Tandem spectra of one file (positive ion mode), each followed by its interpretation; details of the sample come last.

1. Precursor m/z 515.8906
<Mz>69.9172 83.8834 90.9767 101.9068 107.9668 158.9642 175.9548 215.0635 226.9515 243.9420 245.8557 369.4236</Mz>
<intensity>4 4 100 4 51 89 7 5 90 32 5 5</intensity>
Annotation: Likely inorganic or metal-containing ion. RT 328 s.

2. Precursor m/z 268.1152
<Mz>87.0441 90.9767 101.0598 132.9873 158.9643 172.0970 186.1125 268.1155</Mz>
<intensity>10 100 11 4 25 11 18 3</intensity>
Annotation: Formula: undetermined. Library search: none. RT 329 s.

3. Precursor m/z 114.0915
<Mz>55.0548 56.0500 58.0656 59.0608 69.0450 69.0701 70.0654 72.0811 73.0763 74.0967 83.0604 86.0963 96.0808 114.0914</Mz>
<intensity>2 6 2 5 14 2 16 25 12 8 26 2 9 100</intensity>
<annotation>"C4H7+ (loss of C2H5NO)" "C3H6N+ (loss of C3H6O)" "C3H8N+ (loss of C3H4O)" "" "" "C5H9+ (loss of CH3NO)" "C4H8N+ (loss of C2H4O)" "C4H10N+ (loss of C2H2O)" "" "" "" "C5H12N+ (loss of CO)" "C6H10N+ (loss of H2O)" "C6H12NO+ precursor"</annotation>
Annotation: Ion C6H12NO+, likely [M+H]+ of C6H11NO; structure open. RT 330 s.
Possible structures for C6H11NO [M+H]+ (probability): Caprolactam, OC1=NCCCCC1 24% | 3-iminohexan-2-one, CCCC(=N)C(C)=O 6% | none of these 70%

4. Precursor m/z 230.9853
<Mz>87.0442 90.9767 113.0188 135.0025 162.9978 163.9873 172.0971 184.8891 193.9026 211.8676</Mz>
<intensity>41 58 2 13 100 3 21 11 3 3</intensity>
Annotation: Formula: undetermined. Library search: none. RT 333 s.

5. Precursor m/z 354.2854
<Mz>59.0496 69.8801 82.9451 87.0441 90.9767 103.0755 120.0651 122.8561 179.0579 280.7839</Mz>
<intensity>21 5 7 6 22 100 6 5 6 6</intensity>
<annotation>"C3H7O+" "" "" "C4H7O2+" "" "C5H11O2+" "" "" "" ""</annotation>
Annotation: [M+NH4]+ of C17H36O6; best candidate, uncertain: CCCCOCCOCCOCOCCOCCOCCCC. RT 334 s.
Possible structures for C17H36O6 [M+NH4]+ (probability): CCCCOCCOCCOCOCCOCCOCCCC 58% | none of these 42%

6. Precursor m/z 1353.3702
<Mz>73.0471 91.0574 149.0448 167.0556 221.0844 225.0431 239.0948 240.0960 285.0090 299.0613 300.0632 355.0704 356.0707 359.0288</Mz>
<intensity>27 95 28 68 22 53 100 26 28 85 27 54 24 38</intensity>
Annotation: Likely siloxane background ion. RT 336 s.

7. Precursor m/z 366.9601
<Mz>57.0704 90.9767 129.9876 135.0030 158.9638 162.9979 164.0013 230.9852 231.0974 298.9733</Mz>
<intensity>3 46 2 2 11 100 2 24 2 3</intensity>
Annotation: Likely inorganic or metal-containing ion. RT 336 s.

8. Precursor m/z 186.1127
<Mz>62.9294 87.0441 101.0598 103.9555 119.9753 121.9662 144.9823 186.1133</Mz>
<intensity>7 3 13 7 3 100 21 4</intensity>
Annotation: Tentative composition C9H16NO3+. This spectrum alone may not be enough to confirm it. Much of the strong signal is not assigned to this ion. RT 338 s.

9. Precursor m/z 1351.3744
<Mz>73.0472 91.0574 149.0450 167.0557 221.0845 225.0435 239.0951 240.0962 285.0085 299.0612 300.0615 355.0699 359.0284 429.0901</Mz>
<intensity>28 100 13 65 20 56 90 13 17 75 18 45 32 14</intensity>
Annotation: Likely siloxane background ion. RT 338 s.

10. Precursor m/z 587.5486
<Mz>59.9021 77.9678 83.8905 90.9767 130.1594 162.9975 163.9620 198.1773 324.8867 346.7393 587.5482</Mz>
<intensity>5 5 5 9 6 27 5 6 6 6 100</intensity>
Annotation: Likely inorganic or metal-containing ion. RT 342 s.

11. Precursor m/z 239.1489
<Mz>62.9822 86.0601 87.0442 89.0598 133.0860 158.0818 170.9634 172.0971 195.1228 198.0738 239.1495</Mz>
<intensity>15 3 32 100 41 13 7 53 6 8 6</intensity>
<annotation>"" "" "C4H7O2+" "C4H9O2+" "C6H13O3+" "" "" "" "C8H19O5+ (loss of C2H4O)" "" "C10H23O6+ precursor"</annotation>
Annotation: [M+H]+ of C10H22O6; best candidate, uncertain: pentaethylene glycol, OCCOCCOCCOCCOCCO. RT 343 s.
Possible structures for C10H22O6 [M+H]+ (probability): pentaethylene glycol, OCCOCCOCCOCCOCCO 57% | 2-[2-[1-[2-(2-hydroxyethoxy)ethoxy]ethoxy]ethoxy]ethanol, CC(OCCOCCO)OCCOCCO 3% | none of these 40%

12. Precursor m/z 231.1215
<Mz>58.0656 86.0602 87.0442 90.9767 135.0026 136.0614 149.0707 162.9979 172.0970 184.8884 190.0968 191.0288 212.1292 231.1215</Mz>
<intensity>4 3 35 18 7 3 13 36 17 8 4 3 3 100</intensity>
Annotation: Formula: undetermined. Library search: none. RT 344 s.

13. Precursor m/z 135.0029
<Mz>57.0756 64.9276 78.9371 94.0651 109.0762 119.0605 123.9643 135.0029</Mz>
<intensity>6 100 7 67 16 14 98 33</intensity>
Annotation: Formula: undetermined. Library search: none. RT 344 s.

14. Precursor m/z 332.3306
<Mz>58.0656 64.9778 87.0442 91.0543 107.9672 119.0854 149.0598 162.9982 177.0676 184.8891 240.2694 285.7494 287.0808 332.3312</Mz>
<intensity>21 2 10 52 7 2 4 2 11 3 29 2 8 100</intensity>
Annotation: Formula: undetermined. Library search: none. RT 345 s.

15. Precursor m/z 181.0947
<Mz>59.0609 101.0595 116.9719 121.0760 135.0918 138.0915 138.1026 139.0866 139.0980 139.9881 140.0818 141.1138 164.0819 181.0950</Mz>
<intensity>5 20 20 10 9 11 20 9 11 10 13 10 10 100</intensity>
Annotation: Tentative composition C7H14N2NaO2+. This spectrum alone may not be enough to confirm it. RT 346 s.

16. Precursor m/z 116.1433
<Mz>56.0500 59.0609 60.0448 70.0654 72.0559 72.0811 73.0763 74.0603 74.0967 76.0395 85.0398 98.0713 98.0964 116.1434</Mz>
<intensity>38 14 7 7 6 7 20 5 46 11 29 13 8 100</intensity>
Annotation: Ion C7H18N+, likely [M+H]+ of C7H17N; structure open. RT 346 s.

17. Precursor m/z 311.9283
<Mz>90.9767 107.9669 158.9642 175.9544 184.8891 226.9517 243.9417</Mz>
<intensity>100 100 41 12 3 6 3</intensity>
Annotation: Likely inorganic or metal-containing ion. RT 346 s.

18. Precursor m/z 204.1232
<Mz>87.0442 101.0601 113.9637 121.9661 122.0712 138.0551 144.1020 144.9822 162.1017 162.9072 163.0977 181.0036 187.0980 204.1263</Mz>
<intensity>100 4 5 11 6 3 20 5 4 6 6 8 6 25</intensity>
<annotation>"C4H7O2+" "C5H9O2+" "" "" "" "" "C7H14NO2+ (loss of C2H4O2)" "" "" "" "" "" "" ""</annotation>
Annotation: Tentative composition C9H18NO4+. This spectrum alone may not be enough to confirm it. RT 346 s.

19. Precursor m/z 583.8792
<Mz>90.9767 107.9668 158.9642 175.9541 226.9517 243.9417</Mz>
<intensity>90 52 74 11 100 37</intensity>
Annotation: Likely inorganic or metal-containing ion. RT 347 s.

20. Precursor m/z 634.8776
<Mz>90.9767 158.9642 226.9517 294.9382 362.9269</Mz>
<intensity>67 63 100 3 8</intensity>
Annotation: Likely inorganic or metal-containing ion. RT 349 s.

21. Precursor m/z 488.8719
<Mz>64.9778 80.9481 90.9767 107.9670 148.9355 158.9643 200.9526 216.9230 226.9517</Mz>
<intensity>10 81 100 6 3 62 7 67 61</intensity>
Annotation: Likely inorganic or metal-containing ion. RT 349 s.

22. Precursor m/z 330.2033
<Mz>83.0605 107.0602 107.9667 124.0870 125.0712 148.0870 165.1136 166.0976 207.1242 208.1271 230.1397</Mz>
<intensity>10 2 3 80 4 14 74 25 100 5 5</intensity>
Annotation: Formula: undetermined. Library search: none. RT 350 s.

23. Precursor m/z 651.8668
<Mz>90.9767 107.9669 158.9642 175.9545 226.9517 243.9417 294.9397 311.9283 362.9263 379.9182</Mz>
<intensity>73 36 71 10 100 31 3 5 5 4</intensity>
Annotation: Likely inorganic or metal-containing ion. RT 350 s.

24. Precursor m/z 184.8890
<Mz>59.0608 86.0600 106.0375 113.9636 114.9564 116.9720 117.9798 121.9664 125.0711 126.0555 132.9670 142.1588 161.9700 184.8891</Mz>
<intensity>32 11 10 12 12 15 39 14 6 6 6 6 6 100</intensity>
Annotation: Formula: undetermined. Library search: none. RT 351 s.

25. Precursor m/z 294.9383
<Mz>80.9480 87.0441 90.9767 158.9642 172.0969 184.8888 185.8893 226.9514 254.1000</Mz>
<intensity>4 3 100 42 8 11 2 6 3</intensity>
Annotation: Likely inorganic or metal-containing ion. RT 355 s.

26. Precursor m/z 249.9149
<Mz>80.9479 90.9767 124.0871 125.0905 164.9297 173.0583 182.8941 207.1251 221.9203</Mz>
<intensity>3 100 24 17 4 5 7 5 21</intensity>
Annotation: Likely inorganic or metal-containing ion. RT 356 s.

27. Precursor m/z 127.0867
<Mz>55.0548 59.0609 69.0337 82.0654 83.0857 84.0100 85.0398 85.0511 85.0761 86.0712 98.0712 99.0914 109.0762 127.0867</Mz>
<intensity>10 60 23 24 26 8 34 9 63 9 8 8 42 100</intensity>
<annotation>"C4H7+ (loss of C2H4N2O)" "C2H7N2+ (loss of C4H4O)" "C4H5O+ (loss of C2H6N2)" "C5H8N+ (loss of CH3NO)" "" "" "C3H5N2O+ (loss of C3H6)" "" "C4H9N2+ (loss of C2H2O)" "" "" "C5H11N2+ (loss of CO)" "C6H9N2+ (loss of H2O)" "C6H11N2O+ precursor"</annotation>
Annotation: Ion C6H11N2O+, likely [M+H]+ of C6H10N2O; structure open. RT 357 s.
Possible structures for C6H10N2O [M+H]+ (probability): 2,4-dimethyl-4,5-dihydro-1H-pyrimidin-6-one, CC1=NC(C)CC(=O)N1 9% | 2,5-dimethyl-4,5-dihydro-1H-pyrimidin-6-one, CC1=NCC(C)C(=O)N1 5% | none of these 86%

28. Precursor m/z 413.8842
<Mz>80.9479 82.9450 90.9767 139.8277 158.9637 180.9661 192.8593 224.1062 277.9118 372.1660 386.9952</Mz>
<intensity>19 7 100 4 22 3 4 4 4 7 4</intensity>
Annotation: Likely inorganic or metal-containing ion. RT 357 s.

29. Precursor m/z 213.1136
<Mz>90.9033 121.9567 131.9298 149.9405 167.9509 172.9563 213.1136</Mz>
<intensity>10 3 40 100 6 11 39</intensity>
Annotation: Likely inorganic or metal-containing ion. RT 359 s.

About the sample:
Mass spectrometer: Q Exactive
Run type: blank
Study: SEED - Fpr1
